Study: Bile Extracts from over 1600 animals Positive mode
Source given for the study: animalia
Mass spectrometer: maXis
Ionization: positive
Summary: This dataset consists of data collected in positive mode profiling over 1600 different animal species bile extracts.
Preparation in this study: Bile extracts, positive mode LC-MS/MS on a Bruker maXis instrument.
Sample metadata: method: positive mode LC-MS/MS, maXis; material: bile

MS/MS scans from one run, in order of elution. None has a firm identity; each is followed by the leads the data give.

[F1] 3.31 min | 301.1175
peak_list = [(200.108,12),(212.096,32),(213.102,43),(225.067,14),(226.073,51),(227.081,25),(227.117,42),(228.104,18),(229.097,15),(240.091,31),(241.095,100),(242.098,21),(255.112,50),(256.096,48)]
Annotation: C16H17N2O4+; most likely C16H16N2O4 as [M+H]+. No structure assigned.
Peak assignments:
- 200.108 C13H14NO+
- 213.102 C13H13N2O+ (C3H4O3 lost)
- 225.067 C13H9N2O2+ (C3H8O2 lost)
- 227.081 C13H11N2O2+ (C3H6O2 lost)
- 227.117 C14H15N2O+ (C2H2O3 lost)
- 228.104 C14H14NO2+ (C2H3NO2 lost)
- 229.097 C13H13N2O2+ (C3H4O2 lost)
- 255.112 C15H15N2O2+ (CH2O2 lost)
- 256.096 C15H14NO3+ (CH3NO lost)

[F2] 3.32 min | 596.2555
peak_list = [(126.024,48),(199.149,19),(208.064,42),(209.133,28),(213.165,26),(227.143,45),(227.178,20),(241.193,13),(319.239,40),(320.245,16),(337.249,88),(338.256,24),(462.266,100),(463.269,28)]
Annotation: Tentatively 3-Sulfocholyltaurine, CC(CCC(=O)NCCS(=O)(=O)O)C1CCC2C3C(O)CC4CC(OS(=O)(=O)O)CCC4(C)C3CC(O)C12C or a related isomer (C26H45NO10S2, [M+H]+). Likely class: Steroids and steroid derivatives.
Possible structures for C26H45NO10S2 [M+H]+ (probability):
- 3-Sulfocholyltaurine, CC(CCC(=O)NCCS(=O)(=O)O)C1CCC2C3C(O)CC4CC(OS(=O)(=O)O)CCC4(C)C3CC(O)C12C 40%
- CC(CCC(=O)NCCS(=O)(=O)O)C1CCC2C3C(OS(=O)(=O)O)CC4CC(O)CCC4(C)C3CC(O)C12C 13%
- CC(CCC(=O)NCCS(=O)(=O)O)C1CCC2C3C(OS(=O)(=O)O)C(O)C4CC(O)CCC4(C)C3CCC12C 6%
- not listed 41%
Peak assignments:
- 199.149 C15H19+
- 208.064 C7H14NO4S+
- 209.133 C16H17+
- 213.165 C16H21+
- 227.143 C16H19O+

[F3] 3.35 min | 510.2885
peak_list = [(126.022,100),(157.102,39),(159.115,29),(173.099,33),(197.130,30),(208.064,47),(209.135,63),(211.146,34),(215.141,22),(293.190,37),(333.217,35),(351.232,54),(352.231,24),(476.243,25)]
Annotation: Low-mass fragments fit 157.102 C12H13+.

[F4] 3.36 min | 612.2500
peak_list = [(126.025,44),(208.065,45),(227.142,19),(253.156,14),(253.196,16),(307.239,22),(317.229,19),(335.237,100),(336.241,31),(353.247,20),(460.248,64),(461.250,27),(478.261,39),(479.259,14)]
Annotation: Tentative composition C26H46NO11S2+. This ion alone may not settle the call.
Peak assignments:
- 208.065 C7H14NO4S+
- 227.142 C16H19O+
- 253.196 C19H25+
- 335.237 C24H31O+
- 353.247 C24H33O2+

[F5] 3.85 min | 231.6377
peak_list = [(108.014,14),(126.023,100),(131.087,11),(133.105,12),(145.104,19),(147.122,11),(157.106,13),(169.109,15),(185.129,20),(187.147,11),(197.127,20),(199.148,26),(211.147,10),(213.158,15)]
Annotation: No confident match or formula.

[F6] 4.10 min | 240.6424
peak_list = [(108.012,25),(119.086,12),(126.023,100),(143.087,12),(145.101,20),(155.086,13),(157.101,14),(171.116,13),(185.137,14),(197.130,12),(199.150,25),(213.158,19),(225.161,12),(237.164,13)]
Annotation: Not annotated.

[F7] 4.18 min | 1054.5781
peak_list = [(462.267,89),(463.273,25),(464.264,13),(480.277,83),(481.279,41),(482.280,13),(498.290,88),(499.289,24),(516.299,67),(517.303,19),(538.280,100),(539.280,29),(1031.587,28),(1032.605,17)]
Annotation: Composition C52H90N2NaO14S2+; not identified further. What was isolated is the M+1 isotope of that ion.

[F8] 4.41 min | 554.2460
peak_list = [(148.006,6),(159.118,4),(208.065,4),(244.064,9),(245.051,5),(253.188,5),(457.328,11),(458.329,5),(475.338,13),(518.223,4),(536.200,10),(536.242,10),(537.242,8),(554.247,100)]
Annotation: Tentative composition C29H36N3O8+. A better scan would help confirm this.

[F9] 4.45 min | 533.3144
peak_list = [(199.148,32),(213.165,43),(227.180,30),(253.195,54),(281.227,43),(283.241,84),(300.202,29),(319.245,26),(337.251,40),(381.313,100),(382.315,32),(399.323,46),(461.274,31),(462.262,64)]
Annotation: Tentative composition C27H49O8S+. Likely class: Steroids and steroid derivatives.
Peak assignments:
- 199.148 C15H19+
- 213.165 C16H21+
- 227.180 C17H23+
- 253.195 C19H25+
- 281.227 C21H29+
- 283.241 C21H31+
- 337.251 C24H33O+
- 461.274 C27H41O4S+ (H8O4 lost)

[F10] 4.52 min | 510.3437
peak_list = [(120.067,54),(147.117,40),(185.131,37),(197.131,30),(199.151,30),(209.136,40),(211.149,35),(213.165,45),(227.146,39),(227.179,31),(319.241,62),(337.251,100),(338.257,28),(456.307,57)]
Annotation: Composition C28H48NO7+; not identified further.

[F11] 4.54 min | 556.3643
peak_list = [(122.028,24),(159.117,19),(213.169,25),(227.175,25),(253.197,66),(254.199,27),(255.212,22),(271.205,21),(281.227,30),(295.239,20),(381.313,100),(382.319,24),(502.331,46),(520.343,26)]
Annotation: Neutral losses: 2 H2O to 520.343.

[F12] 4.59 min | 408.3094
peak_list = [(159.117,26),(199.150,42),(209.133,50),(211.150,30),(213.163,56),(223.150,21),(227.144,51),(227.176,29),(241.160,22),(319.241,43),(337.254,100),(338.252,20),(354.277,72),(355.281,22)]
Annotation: C24H42NO4+; most likely C24H41NO4 as [M+H]+. No structure assigned. Likely class: Steroids and steroid derivatives.
Possible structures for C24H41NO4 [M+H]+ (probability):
- CC(CCC(N)=O)C1CCC2C3C(O)CC4CC(O)CCC4(C)C3CC(O)C12C 45%
- CC(CCC(=O)O)C1CCC2C3C(O)CC4CC(N)CCC4(C)C3CC(O)C12C 5%
- not listed 50%
Peak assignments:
- 159.117 C12H15+
- 199.150 C15H19+
- 209.133 C16H17+
- 211.150 C16H19+
- 213.163 C16H21+
- 223.150 C17H19+
- 319.241 C24H31+ (H11NO4 lost)
- 337.254 C24H33O+ (H9NO3 lost)
- 338.252 C23H32NO+ (CH10O3 lost)

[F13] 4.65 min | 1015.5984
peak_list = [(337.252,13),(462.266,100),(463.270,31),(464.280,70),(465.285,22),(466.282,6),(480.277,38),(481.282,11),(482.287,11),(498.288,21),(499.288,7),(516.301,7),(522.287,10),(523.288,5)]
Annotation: Tentative composition C54H88NaO16+. This ion alone may not settle the call.

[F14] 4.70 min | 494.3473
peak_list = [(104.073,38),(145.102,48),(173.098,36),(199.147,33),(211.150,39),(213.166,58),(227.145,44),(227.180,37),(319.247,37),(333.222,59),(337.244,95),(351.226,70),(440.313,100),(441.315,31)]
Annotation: Tentative composition C28H48NO6+. Likely class: Steroids and steroid derivatives.
Possible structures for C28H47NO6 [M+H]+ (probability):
- CCOC(=O)CNC(=O)CCC(C)C1CCC2C3C(O)CC4CC(O)CCC4(C)C3CC(O)C12C 34%
- CCC(NC(=O)CCC(C)C1CCC2C3C(O)CC4CC(O)CCC4(C)C3CC(O)C12C)C(=O)O (in silico) 7%
- not listed 59%
Peak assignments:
- 145.102 C11H13+
- 173.098 C12H13O+
- 199.147 C15H19+
- 211.150 C16H19+
- 213.166 C16H21+
- 227.145 C16H19O+
- 227.180 C17H23+
- 319.247 C17H35O5+

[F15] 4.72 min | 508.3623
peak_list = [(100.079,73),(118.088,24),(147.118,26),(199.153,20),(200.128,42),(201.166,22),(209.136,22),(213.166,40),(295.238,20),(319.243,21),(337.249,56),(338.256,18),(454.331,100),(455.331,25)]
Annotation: Composition C29H50NO6+; not identified further. Likely class: Steroids and steroid derivatives. A better scan would help confirm this.
Peak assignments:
- 147.118 C11H15+
- 200.128 C10H18NO3+
- 201.166 C15H21+
- 338.256 C16H36NO6+
- 454.331 C29H44NO3+ (3 H2O lost)

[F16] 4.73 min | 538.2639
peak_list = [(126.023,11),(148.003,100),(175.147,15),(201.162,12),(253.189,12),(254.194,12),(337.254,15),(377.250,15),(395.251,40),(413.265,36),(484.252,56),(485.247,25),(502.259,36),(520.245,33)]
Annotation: Formula candidates: C22H45NNaO10S+ (score 0.09, explains 87%).

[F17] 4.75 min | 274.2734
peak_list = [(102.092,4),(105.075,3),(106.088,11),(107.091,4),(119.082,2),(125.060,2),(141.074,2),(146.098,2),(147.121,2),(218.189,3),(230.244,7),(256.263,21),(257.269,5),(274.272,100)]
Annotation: Neutral losses: H2O to 256.263. Low-mass fragments fit 106.088 C4H12NO2+.

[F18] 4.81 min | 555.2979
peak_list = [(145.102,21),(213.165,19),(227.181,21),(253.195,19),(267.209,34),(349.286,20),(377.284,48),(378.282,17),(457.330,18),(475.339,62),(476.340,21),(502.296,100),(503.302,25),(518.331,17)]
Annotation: Tentative composition C27H48NaO8S+. Likely class: Steroids and steroid derivatives.
Peak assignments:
- 145.102 C11H13+
- 213.165 C16H21+
- 227.181 C17H23+
- 457.330 C27H46NaO4+ (H2O4S lost)
- 475.339 C27H48NaO5+ (SO3 lost)

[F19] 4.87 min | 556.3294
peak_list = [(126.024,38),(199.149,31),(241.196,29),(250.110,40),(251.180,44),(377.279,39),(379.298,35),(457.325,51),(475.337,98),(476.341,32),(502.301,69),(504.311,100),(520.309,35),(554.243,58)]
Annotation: Tentatively CC(CCC(O)C(C)C(=O)NCCS(=O)(=O)O)C1CCC2C3C(O)CC4CC(O)CCC4(C)C3CC(O)C12C or a related isomer (C29H51NO8S, [M+H-H2O]+). Likely class: Steroids and steroid derivatives.
Peak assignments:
- 199.149 C15H19+
- 241.196 C18H25+
- 251.180 C19H23+
- 379.298 C27H39O+
- 502.301 C29H44NO4S+ (3 H2O lost)
- 520.309 C29H46NO5S+ (2 H2O lost)

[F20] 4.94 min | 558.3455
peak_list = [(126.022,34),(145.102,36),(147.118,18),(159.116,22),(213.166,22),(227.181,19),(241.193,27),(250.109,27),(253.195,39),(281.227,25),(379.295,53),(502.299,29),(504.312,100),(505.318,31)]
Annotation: Tentatively CC(CCCC(C)C1CCC2C3C(O)CC4CC(O)CCC4(C)C3CC(O)C12C)C(=O)NCCS(=O)(=O)O or a related isomer (C29H51NO7S, [M+H]+). Likely class: Steroids and steroid derivatives.
Possible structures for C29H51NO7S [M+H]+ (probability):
- CC(CCCC(C)C1CCC2C3C(O)CC4CC(O)CCC4(C)C3CC(O)C12C)C(=O)NCCS(=O)(=O)O 40%
- CC(CCCC(C)C1CCC2C3C(O)CC4CC(O)CC(O)C4(C)C3CCC12C)C(=O)NCCS(=O)(=O)O 6%
- not listed 54%
Peak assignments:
- 126.022 C2H8NO3S+
- 145.102 C11H13+
- 147.118 C11H15+
- 159.116 C12H15+
- 213.166 C13H25S+
- 227.181 C17H23+
- 250.109 C13H16NO4+
- 253.195 C19H25+
- 281.227 C21H29+

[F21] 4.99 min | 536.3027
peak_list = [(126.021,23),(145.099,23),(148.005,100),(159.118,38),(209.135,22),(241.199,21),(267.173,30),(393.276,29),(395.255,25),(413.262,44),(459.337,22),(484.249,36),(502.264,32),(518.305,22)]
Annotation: Tentative composition C29H46NO6S+. A better scan would help confirm this.
Peak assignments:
- 159.118 C12H15+
- 209.135 C16H17+
- 241.199 C15H29S+
- 267.173 C19H23O+
- 393.276 C27H37O2+
- 484.249 C28H38NO4S+ (CH8O2 lost)
- 502.264 C28H40NO5S+ (CH6O lost)

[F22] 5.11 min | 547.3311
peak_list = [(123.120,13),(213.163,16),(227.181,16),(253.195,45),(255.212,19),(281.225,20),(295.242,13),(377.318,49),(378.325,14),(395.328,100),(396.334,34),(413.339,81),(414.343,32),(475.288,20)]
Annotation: C28H51O8S+; most likely C28H50O8S as [M+H]+. No structure assigned. Some main peaks are unassigned, so the spectrum may be mixed.

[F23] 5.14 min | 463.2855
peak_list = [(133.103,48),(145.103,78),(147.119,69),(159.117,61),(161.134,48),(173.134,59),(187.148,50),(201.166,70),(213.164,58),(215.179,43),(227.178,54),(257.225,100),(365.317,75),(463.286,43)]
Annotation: Tentative composition C27H43O4S+. This ion alone may not settle the call.
Peak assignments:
- 145.103 C11H13+
- 147.119 C11H15+
- 159.117 C12H15+
- 161.134 C12H17+
- 173.134 C13H17+
- 187.148 C14H19+
- 201.166 C15H21+
- 213.164 C16H21+
- 215.179 C16H23+
- 227.178 C17H23+
- 257.225 C19H29+
- 463.286 precursor

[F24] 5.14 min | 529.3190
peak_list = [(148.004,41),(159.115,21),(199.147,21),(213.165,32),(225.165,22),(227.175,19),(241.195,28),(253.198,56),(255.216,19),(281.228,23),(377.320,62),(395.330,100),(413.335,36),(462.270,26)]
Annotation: Composition C28H49O7S+; not identified further. A better scan would help confirm this.

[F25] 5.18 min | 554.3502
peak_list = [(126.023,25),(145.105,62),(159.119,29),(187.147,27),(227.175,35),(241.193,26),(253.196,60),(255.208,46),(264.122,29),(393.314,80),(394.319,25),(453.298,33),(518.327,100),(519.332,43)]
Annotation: Tentative composition C30H52NO6S+. Likely class: Steroids and steroid derivatives.
Peak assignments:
- 126.023 C2H8NO3S+
- 145.105 C8H17S+
- 159.119 C12H15+
- 253.196 C19H25+
- 264.122 C14H18NO4+
- 393.314 C28H41O+
- 453.298 C29H41O4+

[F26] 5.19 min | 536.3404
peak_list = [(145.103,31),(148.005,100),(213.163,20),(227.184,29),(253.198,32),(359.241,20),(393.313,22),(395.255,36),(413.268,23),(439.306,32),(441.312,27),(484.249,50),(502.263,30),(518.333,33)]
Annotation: Tentative composition C30H50NO5S+. Likely class: Steroids and steroid derivatives. A better scan would help confirm this.
Peak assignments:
- 148.005 C4H6NO3S+
- 213.163 C16H21+
- 227.184 C14H27S+
- 359.241 C23H35OS+
- 393.313 C28H41O+
- 413.268 C26H37O4+
- 439.306 C29H43OS+ (CH7NO4 lost)
- 518.333 C30H48NO4S+ (H2O lost)

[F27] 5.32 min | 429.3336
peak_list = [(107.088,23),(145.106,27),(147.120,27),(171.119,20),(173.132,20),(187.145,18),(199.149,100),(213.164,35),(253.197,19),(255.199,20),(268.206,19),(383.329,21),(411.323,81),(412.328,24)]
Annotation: Composition C28H45O3+; not identified further.

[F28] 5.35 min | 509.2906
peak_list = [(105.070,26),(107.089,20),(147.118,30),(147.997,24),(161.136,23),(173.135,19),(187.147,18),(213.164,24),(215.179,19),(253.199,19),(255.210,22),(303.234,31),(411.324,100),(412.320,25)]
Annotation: Tentative composition C28H45O6S+. A better scan would help confirm this.
Peak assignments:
- 105.070 C8H9+
- 147.118 C11H15+
- 161.136 C9H21S+
- 187.147 C14H19+
- 213.164 C16H21+
- 215.179 C16H23+
- 253.199 C16H29S+
- 255.210 C19H27+
- 411.324 C28H43O2+ (H2O4S lost)

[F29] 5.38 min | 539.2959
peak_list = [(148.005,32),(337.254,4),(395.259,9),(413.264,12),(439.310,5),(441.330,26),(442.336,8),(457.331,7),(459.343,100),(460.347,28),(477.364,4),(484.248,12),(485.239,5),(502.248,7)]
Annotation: C27H48NaO7S+; most likely C27H48O7S as [M+Na]+. No structure assigned. Likely class: Steroids and steroid derivatives. A better scan would help confirm this.
Peak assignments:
- 457.331 C27H46NaO4+ (H2O3S lost)
- 459.343 C27H48NaO4+ (SO3 lost)
